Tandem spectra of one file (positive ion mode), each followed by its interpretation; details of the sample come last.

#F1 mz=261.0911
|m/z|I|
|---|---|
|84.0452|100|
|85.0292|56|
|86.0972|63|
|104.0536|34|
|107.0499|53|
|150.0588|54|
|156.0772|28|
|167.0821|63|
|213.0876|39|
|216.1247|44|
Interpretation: C10H17N2O4S+; most likely C10H16N2O4S as [M+H]+. No structure assigned. Retention 98 s.
Possible structures for C10H16N2O4S [M+H]+ (probability): PyroGlu-Met, CSCCC(NC(=O)C1CCC(=O)N1)C(=O)O: 0.30; none of these: 0.70
Assigned peaks: 84.0452: C4H6NO+; 85.0292: C4H5O2+; 86.0972: C5H12N+; 104.0536: C4H10NS+; 107.0499: C7H7O+; 150.0588: C5H12NO2S+; 167.0821: C8H11N2O2+ loss of C2H6O2S; 213.0876: C9H13N2O4+ loss of CH4S

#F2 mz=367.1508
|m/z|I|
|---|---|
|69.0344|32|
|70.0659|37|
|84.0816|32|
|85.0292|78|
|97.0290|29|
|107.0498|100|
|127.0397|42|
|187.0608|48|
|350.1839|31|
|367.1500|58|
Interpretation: C17H23N2O7+; most likely C17H22N2O7 as [M+H]+. No structure assigned. This scan alone may not settle the call. Retention 96 s.
Possible structures for C17H22N2O7 [M+H]+ (probability): 1-beta-D-Glucopyranosyl-L-tryptophan, NC(Cc1cn(C2OC(CO)C(O)C(O)C2O)c2ccccc12)C(=O)O: 0.09; Tryptophan 2-C-mannoside, NC(Cc1c(C2OC(CO)C(O)C(O)C2O)[nH]c2ccccc12)C(=O)O: 0.05; none of these: 0.86
Assigned peaks: 69.0344: C4H5O+; 70.0659: C4H8N+; 84.0816: C5H10N+; 85.0292: C4H5O2+; 97.0290: C5H5O2+; 107.0498: C7H7O+; 127.0397: C6H7O3+; 187.0608: C8H11O5+; 367.1500: precursor

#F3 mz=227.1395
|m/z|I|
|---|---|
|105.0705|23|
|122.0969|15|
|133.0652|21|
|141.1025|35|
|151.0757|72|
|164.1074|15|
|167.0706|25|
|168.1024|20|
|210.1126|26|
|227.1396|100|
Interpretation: C11H19N2O3+; most likely C11H15NO3 as [M+NH4]+. No structure assigned. Retention 103 s.
Possible structures for C11H15NO3 [M+NH4]+ (probability): 2-acetamido-3-cyclohexa-1,4-dien-1-ylpropanoic acid, CC(=O)NC(CC1=CCC=CC1)C(=O)O: 0.32; none of these: 0.68
Assigned peaks: 105.0705: C8H9+; 122.0969: C8H12N+; 133.0652: C9H9O+ loss of C2H10N2O2; 141.1025: C7H13N2O+ loss of C4H6O2; 151.0757: C9H11O2+ loss of C2H8N2O; 164.1074: C10H14NO+ loss of CH5NO2; 167.0706: C9H11O3+ loss of C2H8N2; 168.1024: C9H14NO2+ loss of C2H5NO; 210.1126: C11H16NO3+ loss of NH3; 227.1396: precursor

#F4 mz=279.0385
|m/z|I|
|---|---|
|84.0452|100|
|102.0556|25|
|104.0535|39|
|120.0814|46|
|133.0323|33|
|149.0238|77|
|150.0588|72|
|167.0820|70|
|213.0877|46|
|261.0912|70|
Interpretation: By mass alone: 167.0820 C8H11N2O2+, 149.0238 C8H5O3+, 102.0556 C4H8NO2+, 84.0452 C4H6NO+. No formula scored well. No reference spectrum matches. Retention 97 s.

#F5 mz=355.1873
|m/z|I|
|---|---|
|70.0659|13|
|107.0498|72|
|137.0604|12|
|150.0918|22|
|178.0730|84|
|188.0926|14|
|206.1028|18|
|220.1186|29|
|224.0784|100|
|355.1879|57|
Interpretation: By mass alone: 150.0918 C9H12NO+, 137.0604 C8H9O2+, 107.0498 C7H7O+, 70.0659 C4H8N+. No formula scored well. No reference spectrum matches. Retention 101 s.

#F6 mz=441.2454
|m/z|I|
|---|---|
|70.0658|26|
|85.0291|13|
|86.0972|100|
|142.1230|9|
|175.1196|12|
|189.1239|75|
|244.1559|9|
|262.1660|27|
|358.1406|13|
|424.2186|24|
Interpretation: Tentative formulas, best first: C18H37N2O10+ (72% of fragment height). If C18H37N2O10+: fragment formulas: 262.1660 C12H24NO5+, 244.1559 C12H22NO4+, 189.1239 C8H17N2O3+, 142.1230 C8H16NO+, 86.0972 C5H12N+, 85.0291 C4H5O2+, 70.0658 C4H8N+. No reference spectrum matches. Retention 104 s.

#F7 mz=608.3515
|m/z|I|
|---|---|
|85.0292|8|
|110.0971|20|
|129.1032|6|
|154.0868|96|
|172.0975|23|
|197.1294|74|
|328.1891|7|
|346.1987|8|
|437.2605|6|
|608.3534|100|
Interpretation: By mass alone: 172.0975 C8H14NO3+, 154.0868 C8H12NO2+, 129.1032 C6H13N2O+, 110.0971 C7H12N+, 85.0292 C4H5O2+. Tentative formulas, best first: C26H50N5O11+ (83% of fragment height). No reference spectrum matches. Retention 96 s.

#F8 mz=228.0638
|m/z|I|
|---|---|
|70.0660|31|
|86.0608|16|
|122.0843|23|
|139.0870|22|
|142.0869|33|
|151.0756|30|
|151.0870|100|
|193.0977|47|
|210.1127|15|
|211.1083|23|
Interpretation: By mass alone: 151.0870 C8H11N2O+, 139.0870 C7H11N2O+, 86.0608 C4H8NO+. No formula scored well. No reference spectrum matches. Retention 106 s.

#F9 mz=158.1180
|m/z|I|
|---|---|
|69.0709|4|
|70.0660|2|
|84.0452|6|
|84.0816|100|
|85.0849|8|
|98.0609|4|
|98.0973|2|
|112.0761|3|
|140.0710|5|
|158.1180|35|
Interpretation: C8H16NO2+; most likely C8H15NO2 as [M+H]+. No structure assigned. Retention 100 s.
Assigned peaks: 84.0452: C4H6NO+ loss of C4H10O; 84.0816: C5H10N+ loss of C3H6O2; 158.1180: precursor

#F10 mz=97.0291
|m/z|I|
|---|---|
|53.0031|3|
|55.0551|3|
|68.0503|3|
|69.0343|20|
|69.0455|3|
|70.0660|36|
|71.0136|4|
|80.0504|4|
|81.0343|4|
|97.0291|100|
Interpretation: Precursor loses CO to 69.0343. By mass alone: 81.0343 C5H5O+, 69.0343 C4H5O+. No formula scored well. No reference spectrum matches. Retention 105 s.

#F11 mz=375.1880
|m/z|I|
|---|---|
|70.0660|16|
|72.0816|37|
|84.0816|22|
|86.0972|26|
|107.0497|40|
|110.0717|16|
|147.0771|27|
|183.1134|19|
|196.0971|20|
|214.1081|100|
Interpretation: Tentative composition C15H27N4O7+. Retention 104 s.
Assigned peaks: 70.0660: C4H8N+; 72.0816: C4H10N+; 84.0816: C5H10N+; 86.0972: C5H12N+; 107.0497: C7H7O+; 110.0717: C5H8N3+; 147.0771: C5H11N2O3+; 183.1134: C9H15N2O2+; 196.0971: C10H14NO3+; 214.1081: C10H16NO4+

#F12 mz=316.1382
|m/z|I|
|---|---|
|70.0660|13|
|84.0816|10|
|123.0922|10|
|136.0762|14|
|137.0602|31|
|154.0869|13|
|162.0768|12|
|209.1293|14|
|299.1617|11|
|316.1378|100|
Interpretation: Tentative composition C12H23NNaO7+. Another ion of the same compound would help confirm this. Retention 106 s.
Assigned peaks: 70.0660: C4H8N+; 84.0816: C5H10N+; 136.0762: C8H10NO+; 137.0602: C8H9O2+; 154.0869: C8H12NO2+; 162.0768: C6H12NO4+; 316.1378: precursor

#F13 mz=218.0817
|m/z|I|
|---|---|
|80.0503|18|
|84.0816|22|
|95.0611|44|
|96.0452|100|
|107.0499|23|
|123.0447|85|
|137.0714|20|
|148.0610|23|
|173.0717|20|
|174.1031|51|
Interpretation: Tentative composition C12H12NO3+. May be an in-source fragment. Retention 101 s.
Assigned peaks: 80.0503: C5H6N+; 96.0452: C5H6NO+; 107.0499: C7H7O+; 123.0447: C7H7O2+ loss of C5H5NO

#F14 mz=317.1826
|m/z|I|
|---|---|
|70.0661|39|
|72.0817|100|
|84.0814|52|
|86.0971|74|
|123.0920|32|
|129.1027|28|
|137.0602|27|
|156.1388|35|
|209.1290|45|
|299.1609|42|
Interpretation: Tentative composition C13H25N4O5+. The call may need more than this one scan. Retention 105 s.
Assigned peaks: 70.0661: C4H8N+; 72.0817: C4H10N+; 84.0814: C5H10N+; 86.0971: C5H12N+; 123.0920: C7H11N2+; 129.1027: C6H13N2O+; 137.0602: C8H9O2+; 156.1388: C9H18NO+; 209.1290: C11H17N2O2+

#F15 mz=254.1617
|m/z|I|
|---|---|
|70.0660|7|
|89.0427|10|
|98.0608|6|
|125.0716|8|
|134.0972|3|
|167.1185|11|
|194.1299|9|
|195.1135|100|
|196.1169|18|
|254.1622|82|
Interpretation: Tentatively Verpacamide A, NC(N)=NCCCC1NC(=O)C2CCCN2C1=O or a related isomer (C11H19N5O2, [M+H]+). Likely class: Carboxylic acids and derivatives. Retention 97 s.
Possible structures for C11H19N5O2 [M+H]+ (probability): Verpacamide A, NC(N)=NCCCC1NC(=O)C2CCCN2C1=O: 0.58; none of these: 0.42
Assigned peaks: 70.0660: C4H8N+; 98.0608: C5H8NO+; 125.0716: C6H9N2O+; 167.1185: C9H15N2O+ loss of C2H5N3O; 194.1299: C10H16N3O+ loss of CH4N2O; 195.1135: C10H15N2O2+ loss of CH5N3; 254.1622: precursor

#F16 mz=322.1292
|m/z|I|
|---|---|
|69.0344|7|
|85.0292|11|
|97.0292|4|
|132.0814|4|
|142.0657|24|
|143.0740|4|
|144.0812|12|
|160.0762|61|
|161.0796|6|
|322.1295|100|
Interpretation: C16H20NO6+; most likely C16H19NO6 as [M+H]+. No structure assigned. Retention 97 s.
Assigned peaks: 69.0344: C4H5O+; 85.0292: C4H5O2+; 97.0292: C5H5O2+; 132.0814: C9H10N+; 142.0657: C10H8N+; 144.0812: C10H10N+; 160.0762: C10H10NO+; 322.1295: precursor

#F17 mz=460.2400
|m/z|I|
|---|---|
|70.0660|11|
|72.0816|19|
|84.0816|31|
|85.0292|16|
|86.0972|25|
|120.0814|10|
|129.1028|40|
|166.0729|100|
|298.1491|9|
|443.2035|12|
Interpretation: Tentative composition C18H38NO12+. Another ion of the same compound would help confirm this. Retention 101 s.

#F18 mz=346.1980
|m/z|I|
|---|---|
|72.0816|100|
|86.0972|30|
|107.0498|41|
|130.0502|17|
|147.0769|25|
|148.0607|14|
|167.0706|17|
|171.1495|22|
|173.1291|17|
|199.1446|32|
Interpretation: Tentatively Val-Val-Glu, CC(C)C(N)C(=O)NC(C(=O)NC(CCC(=O)O)C(=O)O)C(C)C or a related isomer (C15H27N3O6, [M+H]+). Retention 103 s.
Possible structures for C15H27N3O6 [M+H]+ (probability): Val-Val-Glu, CC(C)C(N)C(=O)NC(C(=O)NC(CCC(=O)O)C(=O)O)C(C)C: 0.19; Val-Glu-Val, CC(C)C(N)C(=O)NC(CCC(=O)O)C(=O)NC(C(=O)O)C(C)C: 0.08; none of these: 0.73
Assigned peaks: 72.0816: C4H10N+; 86.0972: C5H12N+; 107.0498: C7H7O+; 130.0502: C5H8NO3+; 147.0769: C5H11N2O3+; 148.0607: C5H10NO4+; 167.0706: C9H11O3+; 171.1495: C9H19N2O+; 173.1291: C8H17N2O2+; 199.1446: C10H19N2O2+

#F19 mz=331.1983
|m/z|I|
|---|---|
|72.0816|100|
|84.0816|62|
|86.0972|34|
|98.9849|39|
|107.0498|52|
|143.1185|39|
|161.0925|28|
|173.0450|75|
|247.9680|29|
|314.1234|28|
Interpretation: Tentative composition C14H27N4O5+. The call may need more than this one scan. Retention 103 s.
Assigned peaks: 72.0816: C4H10N+; 84.0816: C5H10N+; 86.0972: C5H12N+; 107.0498: C7H7O+; 143.1185: C7H15N2O+; 161.0925: C6H13N2O3+; 173.0450: C7H9O5+

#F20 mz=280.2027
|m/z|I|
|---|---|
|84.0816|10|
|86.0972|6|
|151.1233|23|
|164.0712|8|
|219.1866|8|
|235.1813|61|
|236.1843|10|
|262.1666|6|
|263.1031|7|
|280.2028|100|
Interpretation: Precursor loses CH3NO to 235.1813. By mass alone: 151.1233 C9H15N2+, 86.0972 C5H12N+, 84.0816 C5H10N+. Tentative formulas, best first: C15H26N3O2+ (69% of fragment height). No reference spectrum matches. Retention 100 s.

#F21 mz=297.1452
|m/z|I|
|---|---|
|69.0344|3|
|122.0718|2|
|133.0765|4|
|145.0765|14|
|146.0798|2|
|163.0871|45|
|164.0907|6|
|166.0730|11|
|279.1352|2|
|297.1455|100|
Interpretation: C14H21N2O5+; most likely C14H20N2O5 as [M+H]+. No structure assigned. Likely class: Benzimidazoles. Retention 100 s.
Possible structures for C14H20N2O5 [M+H]+ (probability): OCCc1nc2ccccc2n1CC(O)C(O)C(O)CO (in silico): 0.17; none of these: 0.83
Assigned peaks: 69.0344: C4H5O+; 133.0765: C8H9N2+; 145.0765: C9H9N2+; 163.0871: C9H11N2O+; 279.1352: C14H19N2O4+ loss of H2O; 297.1455: precursor

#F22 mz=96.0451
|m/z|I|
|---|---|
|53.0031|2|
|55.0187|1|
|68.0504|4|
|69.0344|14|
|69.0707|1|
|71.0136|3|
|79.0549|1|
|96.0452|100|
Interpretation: Precursor loses HCN to 69.0344, CO to 68.0504. No formula scored well. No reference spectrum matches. Retention 105 s.

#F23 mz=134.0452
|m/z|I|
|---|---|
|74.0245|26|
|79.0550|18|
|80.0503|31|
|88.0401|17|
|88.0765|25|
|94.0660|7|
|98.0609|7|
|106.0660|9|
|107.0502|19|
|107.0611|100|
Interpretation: Composition C4H8NO4+; not identified further. Much of the strong signal is not assigned to this ion. Retention 100 s.

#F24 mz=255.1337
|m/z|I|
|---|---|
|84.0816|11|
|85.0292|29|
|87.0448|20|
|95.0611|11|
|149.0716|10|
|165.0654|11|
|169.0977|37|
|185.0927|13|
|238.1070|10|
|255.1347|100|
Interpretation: Precursor loses NH3 to 238.1070. Tentative formulas, best first: C12H19N2O4+ (74% of fragment height). If right, neutral C12H18N2O4, [M+H]+. If C12H19N2O4+: fragment formulas: 185.0927 C8H13N2O3+, 169.0977 C8H13N2O2+, 149.0716 C8H9N2O+, 95.0611 C5H7N2+, 87.0448 C4H7O2+, 85.0292 C4H5O2+, 84.0816 C5H10N+. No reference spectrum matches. Retention 101 s.

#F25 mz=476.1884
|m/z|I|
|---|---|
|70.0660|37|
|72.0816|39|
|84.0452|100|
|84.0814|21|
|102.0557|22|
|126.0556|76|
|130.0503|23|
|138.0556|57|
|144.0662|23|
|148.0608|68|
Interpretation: Tentatively (anNAM)-Ae, CC(=O)NC1C2OCC(O2)C(O)C1OC(C)C(=O)NC(C)C(=O)NC(CCC(=O)O)C(=O)O or a related isomer (C19H29N3O11, [M+H]+). Another ion of the same compound would help confirm this. Retention 96 s.
Assigned peaks: 70.0660: C4H8N+; 72.0816: C4H10N+; 84.0452: C4H6NO+; 84.0814: C5H10N+; 102.0557: C4H8NO2+; 126.0556: C6H8NO2+; 130.0503: C5H8NO3+; 138.0556: C7H8NO2+; 144.0662: C6H10NO3+; 148.0608: C5H10NO4+

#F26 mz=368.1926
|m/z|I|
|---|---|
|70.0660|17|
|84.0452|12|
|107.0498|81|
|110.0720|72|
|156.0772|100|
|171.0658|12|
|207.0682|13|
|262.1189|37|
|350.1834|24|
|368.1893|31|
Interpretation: Precursor loses H2O to 350.1834. By mass alone: 156.0772 C6H10N3O2+, 110.0720 C5H8N3+, 107.0498 C7H7O+, 84.0452 C4H6NO+, 70.0660 C4H8N+. No formula scored well. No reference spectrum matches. Retention 102 s.

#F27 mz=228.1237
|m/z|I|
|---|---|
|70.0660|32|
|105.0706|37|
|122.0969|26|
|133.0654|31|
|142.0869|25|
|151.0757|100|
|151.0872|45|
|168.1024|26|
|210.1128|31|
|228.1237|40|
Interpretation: C11H18NO4+; most likely C11H17NO4 as [M+H]+. No structure assigned. Retention 100 s.
Assigned peaks: 70.0660: C4H8N+; 105.0706: C8H9+; 122.0969: C8H12N+; 133.0654: C9H9O+ loss of C2H9NO3; 142.0869: C7H12NO2+ loss of C4H6O2; 151.0757: C9H11O2+ loss of C2H7NO2; 168.1024: C9H14NO2+ loss of C2H4O2; 210.1128: C11H16NO3+ loss of H2O; 228.1237: precursor

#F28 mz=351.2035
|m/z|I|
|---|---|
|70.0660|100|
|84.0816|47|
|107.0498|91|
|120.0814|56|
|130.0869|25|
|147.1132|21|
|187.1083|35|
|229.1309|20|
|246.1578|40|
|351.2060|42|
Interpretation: Tentative composition C17H27N4O4+. Retention 99 s.
Assigned peaks: 70.0660: C4H8N+; 84.0816: C5H10N+; 107.0498: C7H7O+; 120.0814: C8H10N+; 130.0869: C6H12NO2+; 147.1132: C6H15N2O2+; 187.1083: C8H15N2O3+; 229.1309: C9H17N4O3+; 351.2060: precursor

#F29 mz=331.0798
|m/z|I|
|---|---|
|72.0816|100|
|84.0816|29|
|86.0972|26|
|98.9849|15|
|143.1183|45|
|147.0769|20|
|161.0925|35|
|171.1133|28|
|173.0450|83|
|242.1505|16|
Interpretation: By mass alone: 171.1133 C8H15N2O2+, 161.0925 C6H13N2O3+, 147.0769 C5H11N2O3+, 143.1183 C7H15N2O+, 86.0972 C5H12N+, 84.0816 C5H10N+, 72.0816 C4H10N+. No formula scored well. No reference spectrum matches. Retention 102 s.

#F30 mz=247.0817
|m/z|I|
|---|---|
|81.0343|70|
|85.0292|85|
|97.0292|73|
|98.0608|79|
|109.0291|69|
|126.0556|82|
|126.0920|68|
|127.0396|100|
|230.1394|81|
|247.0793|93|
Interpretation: Precursor loses C6H10O5 to 85.0292. By mass alone: 127.0396 C6H7O3+, 126.0920 C7H12NO+, 126.0556 C6H8NO2+, 109.0291 C6H5O2+, 98.0608 C5H8NO+, 97.0292 C5H5O2+, 85.0292 C4H5O2+, 81.0343 C5H5O+. No formula scored well. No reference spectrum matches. Retention 99 s.

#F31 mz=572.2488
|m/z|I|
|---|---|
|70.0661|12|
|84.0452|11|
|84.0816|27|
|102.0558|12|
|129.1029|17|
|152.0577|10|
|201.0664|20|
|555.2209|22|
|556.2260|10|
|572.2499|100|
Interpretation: By mass alone: 129.1029 C6H13N2O+, 102.0558 C4H8NO2+, 84.0816 C5H10N+, 84.0452 C4H6NO+. No formula scored well. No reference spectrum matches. Retention 96 s.

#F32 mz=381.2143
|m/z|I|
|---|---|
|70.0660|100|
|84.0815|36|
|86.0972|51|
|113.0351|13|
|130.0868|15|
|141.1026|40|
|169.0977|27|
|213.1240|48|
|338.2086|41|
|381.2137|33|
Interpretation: Tentative composition C18H29N4O5+. Retention 96 s.
Possible structures for C18H28N4O5 [M+H]+ (probability): CC(N)C(=O)N1CCCC1C(=O)N1CCCC1C(=O)N1CCCC1C(=O)O (in silico): 0.11; CC(NC(=O)C1CCCN1)C(=O)N1CCCC1C(=O)N1CCCC1C(=O)O (in silico): 0.03; none of these: 0.86
Assigned peaks: 70.0660: C4H8N+; 84.0815: C5H10N+; 86.0972: C5H12N+; 113.0351: C4H5N2O2+; 130.0868: C6H12NO2+; 141.1026: C7H13N2O+; 169.0977: C8H13N2O2+; 213.1240: C10H17N2O3+; 338.2086: C17H28N3O4+ loss of HNCO; 381.2137: precursor

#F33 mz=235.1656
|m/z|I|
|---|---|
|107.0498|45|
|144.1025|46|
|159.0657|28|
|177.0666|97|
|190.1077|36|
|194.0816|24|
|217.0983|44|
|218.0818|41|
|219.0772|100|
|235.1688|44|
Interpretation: Composition C10H23N2O4+; not identified further. Another ion of the same compound would help confirm this. Much of the strong signal is not assigned to this ion. Retention 106 s.

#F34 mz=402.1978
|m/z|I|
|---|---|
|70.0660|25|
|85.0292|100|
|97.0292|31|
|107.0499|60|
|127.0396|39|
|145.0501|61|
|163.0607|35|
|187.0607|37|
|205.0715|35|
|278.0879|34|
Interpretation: By mass alone: 163.0607 C6H11O5+, 145.0501 C6H9O4+, 127.0396 C6H7O3+, 107.0499 C7H7O+, 97.0292 C5H5O2+, 85.0292 C4H5O2+. No formula scored well. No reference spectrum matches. Retention 95 s.

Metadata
Organism or sample type: Cyrtopodium glutiniferum
Acquired on: Q Exactive Plus
Preparation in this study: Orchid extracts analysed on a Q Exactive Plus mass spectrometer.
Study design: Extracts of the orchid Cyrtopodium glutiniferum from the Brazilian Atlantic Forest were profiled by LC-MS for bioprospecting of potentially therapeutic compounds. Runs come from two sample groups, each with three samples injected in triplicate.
Project: Cyrtopodium glutiniferum Atlantic Forest
